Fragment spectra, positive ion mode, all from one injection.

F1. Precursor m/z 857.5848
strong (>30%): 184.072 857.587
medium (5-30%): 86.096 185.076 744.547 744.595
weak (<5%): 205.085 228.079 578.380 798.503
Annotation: C50H83NO8P+; most likely C50H82NO8P as [M+H]+. No structure assigned. The selected precursor is its M+1 isotope peak. Confidence 0.75. Retention 224 s.

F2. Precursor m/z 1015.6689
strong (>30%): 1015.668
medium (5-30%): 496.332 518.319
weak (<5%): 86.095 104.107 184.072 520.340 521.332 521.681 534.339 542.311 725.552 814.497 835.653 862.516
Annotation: Small ions: 104.107 C5H14NO+, 86.095 C5H12N+. Commonly read as 104.107 (choline), though other structures fit. Retention 290 s.

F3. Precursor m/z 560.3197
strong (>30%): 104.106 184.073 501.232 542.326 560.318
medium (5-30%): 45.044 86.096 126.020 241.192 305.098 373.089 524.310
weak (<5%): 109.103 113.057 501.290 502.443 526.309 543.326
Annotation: Small ions: 104.106 C5H14NO+, 86.096 C5H12N+. Commonly read as 104.106 (choline), though other structures fit. Retention 294 s.

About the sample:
Organism: Homo sapiens
Instrument: 6545 Q-TOF LC/MS
Dose: 10 uL injection
Project: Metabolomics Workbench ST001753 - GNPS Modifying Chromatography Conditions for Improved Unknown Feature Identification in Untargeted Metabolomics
